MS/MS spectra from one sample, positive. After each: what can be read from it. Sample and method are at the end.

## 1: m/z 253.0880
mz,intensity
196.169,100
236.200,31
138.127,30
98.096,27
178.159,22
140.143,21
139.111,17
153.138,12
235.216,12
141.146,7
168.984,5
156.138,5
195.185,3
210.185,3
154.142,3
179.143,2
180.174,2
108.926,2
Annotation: Small ions: 139.111 C9H15O+. No confident formula. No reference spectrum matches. tR 52.5 min.

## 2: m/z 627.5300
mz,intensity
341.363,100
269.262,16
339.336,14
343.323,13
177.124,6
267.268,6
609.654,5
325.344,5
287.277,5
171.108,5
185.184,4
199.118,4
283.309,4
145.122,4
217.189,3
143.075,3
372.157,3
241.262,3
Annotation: The ion is C41H71O4+. A better scan would help confirm this. Much of the strong signal is not assigned to this ion. tR 52.5 min.

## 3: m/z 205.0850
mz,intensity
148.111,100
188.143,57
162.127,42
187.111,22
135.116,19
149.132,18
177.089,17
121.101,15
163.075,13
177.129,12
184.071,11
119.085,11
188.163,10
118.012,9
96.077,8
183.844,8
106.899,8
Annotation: Ion formula probably C12H13O3+. The call may need more than this one scan. tR 52.6 min.

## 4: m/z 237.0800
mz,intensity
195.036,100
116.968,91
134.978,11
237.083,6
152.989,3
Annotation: Reads as calcium adduct ion (CaC8H21O3S+). (p = 0.93). tR 52.6 min.

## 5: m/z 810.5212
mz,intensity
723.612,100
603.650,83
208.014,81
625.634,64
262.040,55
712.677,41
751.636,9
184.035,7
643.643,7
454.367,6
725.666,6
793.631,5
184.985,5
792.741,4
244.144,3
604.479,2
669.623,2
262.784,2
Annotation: The ion is C42H78NNaO10P+. A better scan would help confirm this. Much of the strong signal is not assigned to this ion. tR 53.1 min.

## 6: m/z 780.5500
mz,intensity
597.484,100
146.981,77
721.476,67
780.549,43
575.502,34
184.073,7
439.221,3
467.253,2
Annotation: Ion C42H80NNaO8P+, likely [M+Na]+ of C42H80NO8P; structure open. Likely class: Glycerophospholipids. (p = 0.83). tR 53.3 min.
Assigned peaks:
- m/z 780.549 precursor
- m/z 721.476 C39H71NaO8P+ (loss of C3H9N)
- m/z 146.981 C2H5NaO4P+

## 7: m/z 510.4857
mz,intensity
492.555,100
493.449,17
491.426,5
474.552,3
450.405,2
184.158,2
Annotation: The ion is C32H64NO3+. This ion alone may not settle the call. Much of the strong signal is not assigned to this ion. tR 53.6 min.

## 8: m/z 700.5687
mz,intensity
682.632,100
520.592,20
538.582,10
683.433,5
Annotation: Ion formula probably C40H78NO8+. Much of the strong signal is not assigned to this ion. tR 53.6 min.

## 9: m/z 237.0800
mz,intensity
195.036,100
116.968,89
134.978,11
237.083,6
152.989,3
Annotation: Reads as calcium adduct ion (CaC8H21O3S+). (p = 0.93). tR 53.7 min.

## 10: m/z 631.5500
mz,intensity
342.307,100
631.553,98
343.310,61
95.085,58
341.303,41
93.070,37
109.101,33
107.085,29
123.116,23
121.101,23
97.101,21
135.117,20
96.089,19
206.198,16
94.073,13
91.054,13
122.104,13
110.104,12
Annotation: Small ions: 135.117 C10H15+, 123.116 C9H15+, 121.101 C9H13+, 109.101 C8H13+, 107.085 C8H11+, 97.101 C7H13+, 95.085 C7H11+, 93.070 C7H9+, 91.054 C7H7+. No confident formula. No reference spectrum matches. tR 54.1 min.

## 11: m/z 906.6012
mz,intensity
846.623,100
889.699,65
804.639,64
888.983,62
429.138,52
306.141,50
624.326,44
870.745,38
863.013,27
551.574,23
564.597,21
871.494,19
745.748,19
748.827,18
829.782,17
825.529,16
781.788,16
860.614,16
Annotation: Ion formula probably C47H89NO13P+. tR 54.5 min.

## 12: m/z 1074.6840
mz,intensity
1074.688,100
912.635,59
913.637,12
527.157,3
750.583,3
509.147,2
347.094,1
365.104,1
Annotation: Ion C54H101NNaO18+, likely [M+Na]+ of C54H101NO18; structure open. Likely class: Sphingolipids. (p = 0.78). tR 54.6 min.
Candidates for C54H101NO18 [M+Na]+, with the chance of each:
- 0.16 CCCCCCCCCCCCCC=CC(O)C(COC1OC(CO)C(OC2OC(CO)C(OC3OC(CO)C(O)C(O)C3O)C(O)C2O)C(O)C1O)NC(=O)CCCCCCCCCCCCCCCCC
- 0.03 iGb3Cer d18:1/18:0, CCCCCCCCCCCCCC=CC(O)C(COC1OC(CO)C(OC2OC(CO)C(O)C(OC3OC(CO)C(O)C(O)C3O)C2O)C(O)C1O)NC(=O)CCCCCCCCCCCCCCCCC
- 0.81 not listed
Assigned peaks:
- m/z 1074.688 precursor
- m/z 912.635 C48H91NNaO13+
- m/z 750.583 C42H81NNaO8+

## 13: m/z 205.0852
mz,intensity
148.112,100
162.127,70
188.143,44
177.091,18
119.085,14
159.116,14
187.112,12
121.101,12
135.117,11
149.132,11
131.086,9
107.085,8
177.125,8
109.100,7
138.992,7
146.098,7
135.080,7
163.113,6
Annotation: Ion formula probably C12H13O3+. The call may need more than this one scan. tR 54.7 min.

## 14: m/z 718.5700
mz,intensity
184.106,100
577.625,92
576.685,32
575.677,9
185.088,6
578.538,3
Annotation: Ion formula probably C40H81NO7P+. A better scan would help confirm this. Much of the strong signal is not assigned to this ion. tR 55.0 min.

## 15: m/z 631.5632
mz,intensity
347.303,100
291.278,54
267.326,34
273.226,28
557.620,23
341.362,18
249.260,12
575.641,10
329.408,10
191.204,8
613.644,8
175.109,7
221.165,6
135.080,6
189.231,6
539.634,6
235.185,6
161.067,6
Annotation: The ion is C41H75O4+. A better scan would help confirm this. tR 55.1 min.

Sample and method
Sample origin: Homo sapiens
Acquired on: LTQ Orbitrap Velos
Study design: Primary human airway epithelial cells were infected with icMERS-CoV or mock-infected and collected over a time course (0 to 48 h) for lipidomics. The design allows comparison of infected versus mock cells at matched time points.
Sample: material: primary human airway epithelial cells; extract: MPLEx chloroform/methanol, organic phase; time: 12 h; treatment: mock infection; method: lipidomics, positive mode, LTQ Orbitrap Velos, HSS T3 column
Project: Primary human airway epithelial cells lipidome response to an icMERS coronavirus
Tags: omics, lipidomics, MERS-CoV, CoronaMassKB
